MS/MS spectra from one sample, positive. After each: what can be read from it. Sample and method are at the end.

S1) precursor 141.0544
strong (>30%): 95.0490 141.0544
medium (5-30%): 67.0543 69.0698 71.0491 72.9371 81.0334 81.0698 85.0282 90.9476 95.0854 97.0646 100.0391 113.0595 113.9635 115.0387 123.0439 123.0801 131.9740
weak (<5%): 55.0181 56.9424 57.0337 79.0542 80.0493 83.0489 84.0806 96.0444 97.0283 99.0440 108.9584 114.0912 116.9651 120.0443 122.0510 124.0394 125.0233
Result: Losses from the precursor: CO to 113.0595, CH2O2 to 95.0490, C2H4O2 to 81.0334, C2H2O3 to 67.0543. Small ions: 125.0233 C6H5O3+, 123.0439 C7H7O2+, 115.0387 C5H7O3+, 113.0595 C6H9O2+, 100.0391 C4H6NO2+, 99.0440 C5H7O2+, 97.0646 C6H9O+, 97.0283 C5H5O2+, 96.0444 C5H6NO+, 95.0490 C6H7O+, 85.0282 C4H5O2+, 83.0489 C5H7O+, 81.0698 C6H9+, 81.0334 C5H5O+, 80.0493 C5H6N+, 79.0542 C6H7+, 71.0491 C4H7O+, 69.0698 C5H9+, 67.0543 C5H7+, 57.0337 C3H5O+, 55.0181 C3H3O+. No formula scored well. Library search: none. Retention 107 s.

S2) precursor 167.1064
strong (>30%): 79.0541 [C6H7+ (loss of C4H8O2)] 84.9595 93.0697 [C7H9+ (loss of C3H6O2)] 121.1009 [C9H13+ (loss of CH2O2)] 125.0595 [C7H9O2+ (loss of C3H6)] 149.0956 [C10H13O+ (loss of H2O)] 167.1061 [precursor]
medium (5-30%): 67.0542 [C5H7+] 81.0697 [C6H9+ (loss of C4H6O2)] 83.0490 [C5H7O+ (loss of C5H8O)] 95.0853 [C7H11+ (loss of C3H4O2)] 97.0646 [C6H9O+ (loss of C4H6O)] 102.9701 107.0489 [C7H7O+ (loss of C3H8O)] 107.0853 [C8H11+ (loss of C2H4O2)] 111.0438 [C6H7O2+ (loss of C4H8)] 120.9806 121.0646 [C8H9O+ (loss of C2H6O)] 121.0758 122.1042 123.0802 [C8H11O+ (loss of C2H4O)] 123.0914 131.0853 [C10H11+ (loss of 2 H2O)] 139.0864 139.1113 [C9H15O+ (loss of CO)] 143.9965 149.1071
weak (<5%): 55.0545 [C4H7+] 69.0698 [C5H9+ (loss of C5H6O2)] 73.0647 [C4H9O+ (loss of C6H6O)] 85.0282 [C4H5O2+ (loss of C6H10)] 91.0541 [C7H7+ (loss of C3H8O2)] 105.0698 [C8H9+ (loss of C2H6O2)] 139.0748 149.0593 150.0544
Result: Ion C10H15O2+, likely [M+H]+ of C10H14O2; structure open. Confidence 0.76. Retention 108 s.
Candidates for C10H14O2 [M+H]+, with the chance of each: Perillic acid, C=C(C)C1CC=C(C(=O)O)CC1 (0.10) | myrtenic acid, CC1(C)C2CC=C(C(=O)O)C1C2 (0.06) | none of these (0.84)

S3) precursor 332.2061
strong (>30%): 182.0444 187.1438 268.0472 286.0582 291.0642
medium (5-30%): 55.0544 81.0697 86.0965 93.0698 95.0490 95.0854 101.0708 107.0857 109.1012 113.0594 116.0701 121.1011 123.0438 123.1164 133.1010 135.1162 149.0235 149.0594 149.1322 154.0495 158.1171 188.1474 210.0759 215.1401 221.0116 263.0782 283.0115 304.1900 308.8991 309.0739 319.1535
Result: Best ion formula, uncertain: C16H30NO6+. A better scan would help confirm this. Retention 108 s.

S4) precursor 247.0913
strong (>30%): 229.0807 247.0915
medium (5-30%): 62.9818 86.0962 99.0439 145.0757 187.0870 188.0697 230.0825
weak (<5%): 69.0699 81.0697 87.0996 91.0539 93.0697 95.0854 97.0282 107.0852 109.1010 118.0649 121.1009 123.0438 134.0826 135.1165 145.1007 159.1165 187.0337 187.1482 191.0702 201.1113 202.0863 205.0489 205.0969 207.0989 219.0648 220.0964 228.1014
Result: Losses from the precursor: H2O to 229.0807. Small ions: 145.0757 C9H9N2+, 121.1009 C9H13+, 118.0649 C8H8N+, 99.0439 C5H7O2+, 86.0962 C5H12N+, 81.0697 C6H9+. No formula scored well. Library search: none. Retention 109 s.

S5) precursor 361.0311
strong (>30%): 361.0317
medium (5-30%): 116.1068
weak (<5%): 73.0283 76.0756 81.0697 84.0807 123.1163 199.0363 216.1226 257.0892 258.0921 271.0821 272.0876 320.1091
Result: Small ions: 123.1163 C9H15+, 116.1068 C6H14NO+, 81.0697 C6H9+, 76.0756 C3H10NO+. No formula scored well. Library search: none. Retention 110 s.

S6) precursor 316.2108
strong (>30%): 102.0912 [C5H12NO+] 316.2110 [precursor]
medium (5-30%): 62.0601 [C2H8NO+] 72.0807 [C4H10N+] 81.0697 [C6H9+] 118.0649 [C8H8N+] 123.1166 [C9H15+] 130.0649 [C9H8N+] 178.0414 216.1227 [C10H18NO4+] 245.0240 257.0238 287.0343 299.0341
weak (<5%): 84.0807 103.0944 115.0387 [C5H7O3+] 116.0704 116.1068 128.1068 133.0494 148.0754 159.0650 171.1487 172.0754 176.0920 177.1023 184.1698 190.0859 199.1439 220.0520 221.0467 227.0135 234.9683 258.0079 269.0234
Result: [M+H]+ of C16H29NO5; a weak lead is COC(=O)CCC(=O)OCCN1C(C)(C)CC(O)CC1(C)C or something close to it. Confidence 0.51. Retention 110 s.
Candidates for C16H29NO5 [M+H]+, with the chance of each: COC(=O)CCC(=O)OCCN1C(C)(C)CC(O)CC1(C)C (0.12) | C=C(CC(=O)OC)OOCCN1C(C)(C)CC(O)CC1(C)C (0.03) | none of these (0.85)

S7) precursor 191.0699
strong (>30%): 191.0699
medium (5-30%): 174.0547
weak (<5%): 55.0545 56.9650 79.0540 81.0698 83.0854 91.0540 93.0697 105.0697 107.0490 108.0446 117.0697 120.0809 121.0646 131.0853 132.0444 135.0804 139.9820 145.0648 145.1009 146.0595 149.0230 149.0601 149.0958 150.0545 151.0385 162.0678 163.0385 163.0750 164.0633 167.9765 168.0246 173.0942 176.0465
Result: Best ion formula, uncertain: C11H11O3+. Possibly formed in the source. Retention 111 s.

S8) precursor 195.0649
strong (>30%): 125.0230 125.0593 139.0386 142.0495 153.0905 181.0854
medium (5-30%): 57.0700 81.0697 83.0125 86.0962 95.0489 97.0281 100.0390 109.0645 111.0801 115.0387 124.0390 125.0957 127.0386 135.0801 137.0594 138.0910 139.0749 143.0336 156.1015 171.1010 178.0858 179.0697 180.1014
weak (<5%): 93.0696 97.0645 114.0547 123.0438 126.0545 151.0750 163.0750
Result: Ion C10H11O4+, likely [M+H]+ of C10H10O4; structure open. Much of the strong signal is not assigned to this ion. Retention 111 s.

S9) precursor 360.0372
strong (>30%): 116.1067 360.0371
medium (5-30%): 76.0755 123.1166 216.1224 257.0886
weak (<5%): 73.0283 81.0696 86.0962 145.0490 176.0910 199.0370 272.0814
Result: Small ions: 123.1166 C9H15+, 116.1067 C6H14NO+, 86.0962 C5H12N+, 81.0696 C6H9+, 76.0755 C3H10NO+, 73.0283 C3H5O2+. Candidate ion formulas, none certain: C12H17ClNNaO6P+ (89% of fragment height). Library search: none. Retention 112 s.

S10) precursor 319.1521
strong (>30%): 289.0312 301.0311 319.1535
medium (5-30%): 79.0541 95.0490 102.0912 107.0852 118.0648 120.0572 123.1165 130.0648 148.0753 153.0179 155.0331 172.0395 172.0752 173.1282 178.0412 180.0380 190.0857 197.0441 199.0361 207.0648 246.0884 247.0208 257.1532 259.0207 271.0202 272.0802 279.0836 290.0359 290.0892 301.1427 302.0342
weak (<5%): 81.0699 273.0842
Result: Ion C18H23O5+, likely [M+H]+ of C18H22O5; structure open. Much of the strong signal is not assigned to this ion. Retention 112 s.

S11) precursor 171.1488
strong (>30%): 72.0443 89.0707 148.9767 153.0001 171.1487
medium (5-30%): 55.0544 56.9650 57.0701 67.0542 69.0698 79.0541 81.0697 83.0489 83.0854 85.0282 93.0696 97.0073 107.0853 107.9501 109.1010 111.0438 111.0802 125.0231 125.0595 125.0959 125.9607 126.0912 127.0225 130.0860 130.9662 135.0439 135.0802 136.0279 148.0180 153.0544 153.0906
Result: Best ion formula, uncertain: C9H19N2O+. Retention 113 s.

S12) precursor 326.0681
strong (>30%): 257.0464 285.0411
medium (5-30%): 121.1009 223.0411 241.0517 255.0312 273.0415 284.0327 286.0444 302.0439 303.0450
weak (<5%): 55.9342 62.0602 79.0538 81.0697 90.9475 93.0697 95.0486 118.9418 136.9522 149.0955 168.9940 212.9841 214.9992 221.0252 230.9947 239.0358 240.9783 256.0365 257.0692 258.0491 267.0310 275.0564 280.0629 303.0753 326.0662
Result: Likely iron adduct ion: FeC13H20NO5+. Confidence 0.72. Retention 114 s.

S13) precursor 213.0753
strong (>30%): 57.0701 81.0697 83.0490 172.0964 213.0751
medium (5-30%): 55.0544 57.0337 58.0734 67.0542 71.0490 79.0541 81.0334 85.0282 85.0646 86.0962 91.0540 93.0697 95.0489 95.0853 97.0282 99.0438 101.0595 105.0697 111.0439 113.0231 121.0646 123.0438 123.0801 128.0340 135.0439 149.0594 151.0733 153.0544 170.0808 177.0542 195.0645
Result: Losses from the precursor: H2O to 195.0645, 2 H2O to 177.0542. Small ions: 153.0544 C8H9O3+, 123.0801 C8H11O+, 123.0438 C7H7O2+, 121.0646 C8H9O+, 113.0231 C5H5O3+, 111.0439 C6H7O2+, 105.0697 C8H9+, 101.0595 C5H9O2+, 99.0438 C5H7O2+, 97.0282 C5H5O2+, 95.0853 C7H11+, 95.0489 C6H7O+, 93.0697 C7H9+, 91.0540 C7H7+, 85.0646 C5H9O+, 85.0282 C4H5O2+, 83.0490 C5H7O+, 81.0697 C6H9+, 81.0334 C5H5O+, 79.0541 C6H7+, 71.0490 C4H7O+, 67.0542 C5H7+, 57.0701 C4H9+, 57.0337 C3H5O+, 55.0544 C4H7+. No formula scored well. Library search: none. Retention 115 s.

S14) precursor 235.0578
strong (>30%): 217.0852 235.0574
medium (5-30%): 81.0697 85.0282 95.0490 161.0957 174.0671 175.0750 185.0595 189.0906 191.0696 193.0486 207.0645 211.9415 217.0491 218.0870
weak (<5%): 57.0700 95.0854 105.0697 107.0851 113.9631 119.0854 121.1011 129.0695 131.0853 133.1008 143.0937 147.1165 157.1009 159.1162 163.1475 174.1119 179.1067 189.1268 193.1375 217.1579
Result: Small ions: 107.0851 C8H11+, 105.0697 C8H9+, 95.0854 C7H11+, 95.0490 C6H7O+, 85.0282 C4H5O2+, 81.0697 C6H9+. No formula scored well. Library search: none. Retention 115 s.

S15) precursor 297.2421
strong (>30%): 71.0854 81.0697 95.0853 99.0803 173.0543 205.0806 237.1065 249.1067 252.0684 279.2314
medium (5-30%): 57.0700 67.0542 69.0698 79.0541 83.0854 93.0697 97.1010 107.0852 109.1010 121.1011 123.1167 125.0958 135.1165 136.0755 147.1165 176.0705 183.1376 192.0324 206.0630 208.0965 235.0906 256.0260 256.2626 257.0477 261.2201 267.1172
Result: Composition C18H33O3+; not identified further. Much of the strong signal is not assigned to this ion. Retention 115 s.

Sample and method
MS platform: Q Exactive
Run type: pooled QC
Method: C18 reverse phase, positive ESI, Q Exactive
Dataset: Chemical and Genetic Fungal Diversity
Tags: LCMS, ALTERNARIA
Accession: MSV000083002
